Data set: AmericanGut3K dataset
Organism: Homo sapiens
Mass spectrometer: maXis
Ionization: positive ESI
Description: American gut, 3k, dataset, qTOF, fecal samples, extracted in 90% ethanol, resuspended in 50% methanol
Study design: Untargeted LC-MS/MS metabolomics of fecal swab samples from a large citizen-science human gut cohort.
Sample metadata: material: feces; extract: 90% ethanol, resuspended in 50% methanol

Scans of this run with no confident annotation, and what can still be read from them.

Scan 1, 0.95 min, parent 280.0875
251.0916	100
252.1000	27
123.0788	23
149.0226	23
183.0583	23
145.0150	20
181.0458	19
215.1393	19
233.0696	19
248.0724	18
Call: No annotation.

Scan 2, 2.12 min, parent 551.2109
287.0999	100	C13H16N2NaO4+
409.0877	15	C20H18NaO8+
549.1464	11
236.0634	10	C8H11N3NaO4+
549.1183	10
336.1189	9
277.1275	9
170.9949	8
286.9794	8
194.0672	8
Call: [2M+Na]+ of C13H16N2O4, probably Phenylacetylglutamine, NC(=O)CCC(NC(=O)Cc1ccccc1)C(=O)O. Likely class: Carboxylic acids and derivatives. Another ion of the same compound would help confirm this.

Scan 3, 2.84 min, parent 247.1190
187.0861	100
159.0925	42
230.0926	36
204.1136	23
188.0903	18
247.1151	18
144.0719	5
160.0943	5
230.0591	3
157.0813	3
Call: Neutral losses: NH3 to 230.0926, HNCO to 204.1136.

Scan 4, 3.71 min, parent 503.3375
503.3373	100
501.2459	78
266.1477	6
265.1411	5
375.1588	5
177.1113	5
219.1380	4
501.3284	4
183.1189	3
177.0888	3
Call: Best ion formula, uncertain: C30H47O6+. This scan alone may not settle the call.

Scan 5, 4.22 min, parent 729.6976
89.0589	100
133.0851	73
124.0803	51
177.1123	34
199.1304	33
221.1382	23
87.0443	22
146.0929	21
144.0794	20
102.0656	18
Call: Low-mass fragments fit 102.0656 C3H8N3O+, 89.0589 C4H9O2+, 87.0443 C4H7O2+. Often a marker: 89.0589 (polyethylene glycol unit); isomers are possible.

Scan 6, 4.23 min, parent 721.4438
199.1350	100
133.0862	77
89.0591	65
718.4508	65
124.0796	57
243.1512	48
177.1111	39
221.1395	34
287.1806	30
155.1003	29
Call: Low-mass fragments fit 89.0591 C4H9O2+. Often a marker: 89.0591 (polyethylene glycol unit); isomers are possible.

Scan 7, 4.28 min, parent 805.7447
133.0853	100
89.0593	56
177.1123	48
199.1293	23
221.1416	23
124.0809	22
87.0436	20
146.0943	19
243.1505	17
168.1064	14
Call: Low-mass fragments fit 89.0593 C4H9O2+, 87.0436 C4H7O2+. Often a marker: 89.0593 (polyethylene glycol unit); isomers are possible.

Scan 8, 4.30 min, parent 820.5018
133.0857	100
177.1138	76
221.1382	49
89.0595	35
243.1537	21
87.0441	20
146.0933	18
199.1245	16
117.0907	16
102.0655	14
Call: Low-mass fragments fit 102.0655 C3H8N3O+, 89.0595 C4H9O2+, 87.0441 C4H7O2+. Often a marker: 89.0595 (polyethylene glycol unit); isomers are possible.

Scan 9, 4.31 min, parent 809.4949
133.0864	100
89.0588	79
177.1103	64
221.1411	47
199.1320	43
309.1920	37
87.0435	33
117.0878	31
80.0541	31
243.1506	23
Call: Low-mass fragments fit 89.0588 C4H9O2+, 87.0435 C4H7O2+. Often a marker: 89.0588 (polyethylene glycol unit); isomers are possible.

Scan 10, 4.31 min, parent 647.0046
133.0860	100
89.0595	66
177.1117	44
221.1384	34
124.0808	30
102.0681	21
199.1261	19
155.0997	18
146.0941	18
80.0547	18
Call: Low-mass fragments fit 89.0595 C4H9O2+. Often a marker: 89.0595 (polyethylene glycol unit); isomers are possible.

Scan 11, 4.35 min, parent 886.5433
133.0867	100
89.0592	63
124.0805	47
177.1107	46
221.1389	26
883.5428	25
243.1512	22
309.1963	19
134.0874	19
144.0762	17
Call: Low-mass fragments fit 144.0762 C5H10N3O2+, 89.0592 C4H9O2+. Often a marker: 89.0592 (polyethylene glycol unit); isomers are possible.

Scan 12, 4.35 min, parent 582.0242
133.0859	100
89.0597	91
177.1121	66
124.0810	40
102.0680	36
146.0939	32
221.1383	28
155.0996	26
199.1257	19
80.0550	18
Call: Low-mass fragments fit 89.0597 C4H9O2+. Often a marker: 89.0597 (polyethylene glycol unit); isomers are possible.

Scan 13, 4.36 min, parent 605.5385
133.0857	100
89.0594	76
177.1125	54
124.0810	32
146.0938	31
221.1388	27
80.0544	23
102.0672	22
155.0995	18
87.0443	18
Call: Low-mass fragments fit 89.0594 C4H9O2+, 87.0443 C4H7O2+. Often a marker: 89.0594 (polyethylene glycol unit); isomers are possible.

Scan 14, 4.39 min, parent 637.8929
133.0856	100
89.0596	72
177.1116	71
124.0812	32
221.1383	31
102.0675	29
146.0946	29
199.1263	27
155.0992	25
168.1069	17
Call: Low-mass fragments fit 89.0596 C4H9O2+. Often a marker: 89.0596 (polyethylene glycol unit); isomers are possible.

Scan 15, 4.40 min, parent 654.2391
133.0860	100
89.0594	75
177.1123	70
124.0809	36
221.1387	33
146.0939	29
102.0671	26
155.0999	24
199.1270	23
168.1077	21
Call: Low-mass fragments fit 89.0594 C4H9O2+. Often a marker: 89.0594 (polyethylene glycol unit); isomers are possible.

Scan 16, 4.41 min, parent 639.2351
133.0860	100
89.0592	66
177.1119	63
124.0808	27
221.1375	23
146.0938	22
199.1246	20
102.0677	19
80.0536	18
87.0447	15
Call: Low-mass fragments fit 89.0592 C4H9O2+, 87.0447 C4H7O2+. Often a marker: 89.0592 (polyethylene glycol unit); isomers are possible.

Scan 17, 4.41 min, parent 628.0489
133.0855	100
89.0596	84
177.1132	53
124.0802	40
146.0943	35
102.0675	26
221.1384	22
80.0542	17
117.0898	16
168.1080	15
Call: Low-mass fragments fit 89.0596 C4H9O2+. Often a marker: 89.0596 (polyethylene glycol unit); isomers are possible.

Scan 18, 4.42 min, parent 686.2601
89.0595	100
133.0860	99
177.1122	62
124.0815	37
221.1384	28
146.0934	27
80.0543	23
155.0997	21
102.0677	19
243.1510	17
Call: Low-mass fragments fit 89.0595 C4H9O2+. Often a marker: 89.0595 (polyethylene glycol unit); isomers are possible.

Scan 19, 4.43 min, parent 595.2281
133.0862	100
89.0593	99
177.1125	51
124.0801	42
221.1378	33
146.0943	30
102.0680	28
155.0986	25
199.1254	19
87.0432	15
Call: Low-mass fragments fit 89.0593 C4H9O2+, 87.0432 C4H7O2+. Often a marker: 89.0593 (polyethylene glycol unit); isomers are possible.

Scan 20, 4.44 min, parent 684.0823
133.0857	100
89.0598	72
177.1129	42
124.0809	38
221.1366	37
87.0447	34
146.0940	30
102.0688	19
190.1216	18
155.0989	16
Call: Low-mass fragments fit 89.0598 C4H9O2+, 87.0447 C4H7O2+. Often a marker: 89.0598 (polyethylene glycol unit); isomers are possible.

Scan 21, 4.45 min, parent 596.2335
133.0856	100
89.0592	94	C4H9O2+
177.1123	63	C8H17O4+
146.0942	39
155.0997	38
124.0809	33
102.0672	27
221.1367	21	C10H21O5+
190.1205	16
168.1065	15
Call: Best ion formula, uncertain: C28H38NO13+.

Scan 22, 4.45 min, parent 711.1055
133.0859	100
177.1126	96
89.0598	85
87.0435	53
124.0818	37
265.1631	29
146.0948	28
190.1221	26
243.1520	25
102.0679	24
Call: Low-mass fragments fit 89.0598 C4H9O2+, 87.0435 C4H7O2+. Often a marker: 89.0598 (polyethylene glycol unit); isomers are possible.

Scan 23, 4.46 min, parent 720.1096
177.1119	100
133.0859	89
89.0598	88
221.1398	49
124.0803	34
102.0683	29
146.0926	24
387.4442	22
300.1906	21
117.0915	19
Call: Low-mass fragments fit 117.0915 C6H13O2+, 89.0598 C4H9O2+. Often a marker: 89.0598 (polyethylene glycol unit); isomers are possible.

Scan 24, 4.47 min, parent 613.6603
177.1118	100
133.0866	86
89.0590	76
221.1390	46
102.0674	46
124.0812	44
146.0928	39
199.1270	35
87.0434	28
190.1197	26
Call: Low-mass fragments fit 89.0590 C4H9O2+, 87.0434 C4H7O2+. Often a marker: 89.0590 (polyethylene glycol unit); isomers are possible.

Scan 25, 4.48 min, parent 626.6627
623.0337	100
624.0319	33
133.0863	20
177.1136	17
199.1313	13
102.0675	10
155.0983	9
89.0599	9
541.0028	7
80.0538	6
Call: Low-mass fragments fit 89.0599 C4H9O2+.

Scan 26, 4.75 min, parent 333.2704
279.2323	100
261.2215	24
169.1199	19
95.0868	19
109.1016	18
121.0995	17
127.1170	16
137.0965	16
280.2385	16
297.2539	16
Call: Low-mass fragments fit 109.1016 C8H13+.

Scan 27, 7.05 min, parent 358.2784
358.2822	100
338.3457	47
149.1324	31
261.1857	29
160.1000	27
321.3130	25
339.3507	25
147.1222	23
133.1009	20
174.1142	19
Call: Low-mass fragments fit 149.1324 C11H17+.

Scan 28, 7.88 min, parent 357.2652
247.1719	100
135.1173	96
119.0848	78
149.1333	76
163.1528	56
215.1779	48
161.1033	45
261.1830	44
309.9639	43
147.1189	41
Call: Best ion formula, uncertain: C20H37O5+.

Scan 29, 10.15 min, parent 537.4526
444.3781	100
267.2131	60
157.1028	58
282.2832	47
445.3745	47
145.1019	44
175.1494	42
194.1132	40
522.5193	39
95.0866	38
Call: Low-mass fragments fit 145.1019 C11H13+.

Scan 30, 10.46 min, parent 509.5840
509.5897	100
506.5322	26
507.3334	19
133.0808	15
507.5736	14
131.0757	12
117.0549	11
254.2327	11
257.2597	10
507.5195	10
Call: Low-mass fragments fit 117.0549 C5H9O3+.
